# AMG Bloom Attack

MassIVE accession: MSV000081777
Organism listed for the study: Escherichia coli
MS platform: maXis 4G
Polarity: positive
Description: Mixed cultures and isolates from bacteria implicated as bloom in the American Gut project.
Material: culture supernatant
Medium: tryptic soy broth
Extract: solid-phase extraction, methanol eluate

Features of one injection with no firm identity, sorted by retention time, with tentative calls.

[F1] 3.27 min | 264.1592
76.9264: 2
81.0676: 2
99.0799: 11 "C6H11O+"
103.0559: 5
120.0808: 82 "C8H10N+"
129.0214: 2
149.0476: 4
165.0709: 3
166.0861: 100 "C9H12NO2+ loss of C6H10O"
166.1457: 3
167.0914: 7
174.0097: 2
199.0066: 3
207.1295: 2
218.1478: 4
241.1143: 3
242.0040: 3
259.1332: 3
Annotation: [M+H]+ of C15H21NO3; best candidate, uncertain: Phe-C6:0, CCCCCC(=O)NC(Cc1ccccc1)C(=O)O. (p = 0.64).
Structure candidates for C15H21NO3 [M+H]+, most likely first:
  Phe-C6:0, CCCCCC(=O)NC(Cc1ccccc1)C(=O)O: 0.64
  2-(4-methylpentanoylamino)-3-phenylpropanoic acid, CC(C)CCC(=O)NC(Cc1ccccc1)C(=O)O: 0.07
  other: 0.29

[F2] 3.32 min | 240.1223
99.0266: 5
113.9806: 6 "C3NO4+"
116.9603: 5
152.1053: 5 "C9H14NO+ loss of C3H4O3"
160.9463: 5
170.9754: 8
174.0363: 7
192.1306: 8
197.9827: 5
198.0772: 8 "C9H12NO4+ loss of C3H6"
198.1102: 100 "C10H16NO3+ loss of C2H2O"
198.2132: 6
199.1083: 7
216.9696: 7
Annotation: [M+H]+ of C12H17NO4; best candidate, uncertain: N-[1-(4-methoxy-6-oxopyran-2-yl)-2-methylpropyl]acetamide, COc1cc(C(NC(C)=O)C(C)C)oc(=O)c1. (p = 0.54).
Structure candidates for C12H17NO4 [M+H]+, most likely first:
  N-[1-(4-methoxy-6-oxopyran-2-yl)-2-methylpropyl]acetamide, COc1cc(C(NC(C)=O)C(C)C)oc(=O)c1: 0.54
  other: 0.46

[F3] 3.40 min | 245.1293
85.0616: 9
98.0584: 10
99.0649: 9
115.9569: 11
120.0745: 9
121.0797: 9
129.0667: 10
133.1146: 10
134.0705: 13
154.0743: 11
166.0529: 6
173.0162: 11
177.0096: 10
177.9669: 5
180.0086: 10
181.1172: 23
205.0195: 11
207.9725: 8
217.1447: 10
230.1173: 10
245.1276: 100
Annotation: Ion formula probably C14H17N2O2+. This scan alone may not settle the call.

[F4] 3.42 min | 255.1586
91.0477: 9
95.0787: 9
98.0580: 7
99.0785: 11
109.0674: 6
109.1019: 11 "C8H13+"
111.0759: 5
121.1051: 6
125.0959: 8 "C8H13O+"
126.0553: 8
133.9697: 3
137.0923: 13
139.0752: 17 "C8H11O2+"
151.9482: 7
158.1074: 7
165.1610: 11
168.1018: 7
174.1279: 6
176.1170: 6
181.0752: 8
190.1011: 7
191.1416: 6 "C13H19O+ loss of CH2O2 + H2O"
193.1320: 13
195.0924: 6
195.1386: 100 "C12H19O2+ loss of C2H4O2"
196.1428: 27
197.1310: 12
213.1563: 6
214.9903: 6
227.0938: 9
236.0367: 7
239.0471: 7
240.1410: 11
255.1602: 20 "C14H23O4+ (precursor)"
Annotation: Ion formula probably C14H23O4+. This scan alone may not settle the call. (p = 0.81)

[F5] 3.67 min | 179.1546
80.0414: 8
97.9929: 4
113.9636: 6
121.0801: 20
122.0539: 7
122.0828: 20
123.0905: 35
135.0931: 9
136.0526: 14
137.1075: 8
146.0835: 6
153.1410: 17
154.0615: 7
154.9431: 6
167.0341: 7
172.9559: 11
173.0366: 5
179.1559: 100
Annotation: C11H19N2+; most likely C11H18N2 as [M+H]+. No structure assigned.

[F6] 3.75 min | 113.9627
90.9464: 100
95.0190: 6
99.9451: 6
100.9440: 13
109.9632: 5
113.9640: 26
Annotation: Likely inorganic or metal-containing ion. This scan alone may not settle the call. (p = 0.68)

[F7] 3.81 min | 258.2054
86.0958: 100 "C5H12N+"
87.0967: 11
98.0483: 6
100.1075: 6
125.0518: 6
127.1106: 35 "C8H15O+"
132.1012: 92 "C6H14NO2+"
133.1039: 8
138.0938: 7
143.9737: 9
143.9924: 6
165.0064: 5
185.0808: 6
197.1312: 15
202.9417: 5
204.0946: 16
209.8667: 7
212.1944: 25
218.9941: 11
227.1554: 9
231.1148: 6
234.9941: 6
235.0190: 7
256.2469: 6
Annotation: C14H28NO3+; most likely C14H27NO3 as [M+H]+. No structure assigned. This scan alone may not settle the call. (p = 0.88).
Structure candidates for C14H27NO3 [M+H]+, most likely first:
  2-(octanoylamino)hexanoic acid, CCCCCCCC(=O)NC(CCCC)C(=O)O: 0.21
  Leu-C8:0, CCCCCCCC(=O)NC(CC(C)C)C(=O)O: 0.16
  2-(6-methylheptanoylamino)hexanoic acid, CCCCC(NC(=O)CCCCC(C)C)C(=O)O: 0.14
  2-(5,5-dimethylhexanoylamino)-4-methylpentanoic acid, CC(C)CC(NC(=O)CCCC(C)(C)C)C(=O)O: 0.03
  other: 0.46

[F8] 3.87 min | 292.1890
80.9449: 6
82.0224: 8
82.9440: 6
109.1009: 8 "C8H13+"
120.0783: 95
120.9522: 9
123.0120: 7
127.1084: 12
131.0456: 6
149.0232: 8 "C8H5O3+"
149.0527: 5
151.1212: 5
166.0843: 100 "C9H12NO2+"
167.0937: 11
168.2054: 4
179.1034: 7
189.0067: 6
192.8798: 6
207.0970: 4
211.1333: 10 "C12H19O3+ loss of C5H7N"
225.0762: 7
245.1058: 6
249.1527: 6
250.9932: 8
264.1482: 8
269.9380: 7
270.9848: 5
288.1504: 7
290.1941: 12
290.2534: 4
292.1898: 16 "C17H26NO3+ (precursor)"
Annotation: [M+H]+ of C17H25NO3; a weak lead is Phe-C8:0, CCCCCCCC(=O)NC(Cc1ccccc1)C(=O)O or something close to it. (p = 0.58).
Structure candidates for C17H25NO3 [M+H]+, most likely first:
  Phe-C8:0, CCCCCCCC(=O)NC(Cc1ccccc1)C(=O)O: 0.41
  CC(C)CCCCC(=O)NC(Cc1ccccc1)C(=O)O (in silico): 0.04
  other: 0.55

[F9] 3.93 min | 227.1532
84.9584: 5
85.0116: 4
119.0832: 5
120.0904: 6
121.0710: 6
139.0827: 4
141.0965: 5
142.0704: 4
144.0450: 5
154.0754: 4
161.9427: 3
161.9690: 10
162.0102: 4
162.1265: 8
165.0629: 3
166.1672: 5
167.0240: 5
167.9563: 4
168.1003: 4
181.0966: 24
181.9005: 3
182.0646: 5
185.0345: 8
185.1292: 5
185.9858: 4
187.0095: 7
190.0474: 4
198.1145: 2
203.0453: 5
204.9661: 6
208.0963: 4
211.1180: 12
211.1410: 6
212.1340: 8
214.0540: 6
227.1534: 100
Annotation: Ion formula probably C15H19N2+. This scan alone may not settle the call.

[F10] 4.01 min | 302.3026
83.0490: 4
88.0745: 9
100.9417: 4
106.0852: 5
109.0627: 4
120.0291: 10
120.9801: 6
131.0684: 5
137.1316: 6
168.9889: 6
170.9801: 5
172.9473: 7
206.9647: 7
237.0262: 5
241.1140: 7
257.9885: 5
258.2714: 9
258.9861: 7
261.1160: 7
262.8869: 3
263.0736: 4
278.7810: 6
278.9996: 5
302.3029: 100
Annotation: Composition C18H40NO2+; not identified further. This scan alone may not settle the call.

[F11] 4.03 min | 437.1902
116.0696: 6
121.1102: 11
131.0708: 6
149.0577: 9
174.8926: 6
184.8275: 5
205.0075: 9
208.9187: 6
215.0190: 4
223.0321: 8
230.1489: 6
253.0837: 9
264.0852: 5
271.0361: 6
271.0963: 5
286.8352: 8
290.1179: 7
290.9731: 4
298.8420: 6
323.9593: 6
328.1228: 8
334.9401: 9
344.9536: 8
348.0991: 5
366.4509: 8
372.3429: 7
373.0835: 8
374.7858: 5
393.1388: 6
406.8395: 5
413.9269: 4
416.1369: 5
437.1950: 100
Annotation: Ion formula probably C24H30NaO6+. This ion alone may not settle the call.

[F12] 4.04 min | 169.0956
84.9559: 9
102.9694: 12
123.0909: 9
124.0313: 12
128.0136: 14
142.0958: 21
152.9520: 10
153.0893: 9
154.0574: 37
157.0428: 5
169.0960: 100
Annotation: Ion formula probably C8H13N2O2+. This scan alone may not settle the call.

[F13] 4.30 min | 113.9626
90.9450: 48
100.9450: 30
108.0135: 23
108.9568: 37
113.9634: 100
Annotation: Likely iron adduct ion: FeC2H4NO+. This scan alone may not settle the call. (p = 0.91)

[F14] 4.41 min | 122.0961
80.0452: 4
89.0126: 5
99.9470: 8
105.0465: 10
105.0688: 100 "C8H9+ loss of NH3"
106.0719: 5
108.9542: 4
122.0965: 28 "C8H12N+ (precursor)"
Annotation: Composition C8H12N+; not identified further. This scan alone may not settle the call. (p = 0.97)

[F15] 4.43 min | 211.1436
86.0965: 20 "C5H12N+"
87.0381: 3
87.1004: 2
98.0570: 7
100.9926: 1
114.0880: 2
119.0508: 2
128.9860: 2
147.9491: 2
152.0243: 2
153.0642: 5 "C7H9N2O2+ loss of C4H10"
154.0710: 4
155.1555: 2 "C9H19N2+ loss of C2O2"
156.1577: 1
165.1735: 1
166.1306: 1
168.1396: 2 "C10H18NO+ loss of HNCO"
171.8078: 1
177.0039: 2
183.1506: 6 "C10H19N2O+ loss of CO"
184.1609: 4
187.0743: 2
194.1270: 2
200.0133: 3
207.0416: 3
209.1321: 2
209.1857: 2
211.1430: 100 "C11H19N2O2+ (precursor)"
Annotation: [M+H]+ of C11H18N2O2; a weak lead is Cyclo(proline-leucine), CC(C)CC1NC(=O)C2CCCN2C1=O or something close to it. (p = 0.55).
Structure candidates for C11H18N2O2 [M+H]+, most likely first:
  Cyclo(proline-leucine), CC(C)CC1NC(=O)C2CCCN2C1=O: 0.34
  CCCCC1NC(=O)C2CCCN2C1=O: 0.04
  other: 0.62

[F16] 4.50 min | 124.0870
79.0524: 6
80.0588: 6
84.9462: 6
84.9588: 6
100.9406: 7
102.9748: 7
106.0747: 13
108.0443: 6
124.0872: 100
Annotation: Ion formula probably C6H10N3+. This scan alone may not settle the call.
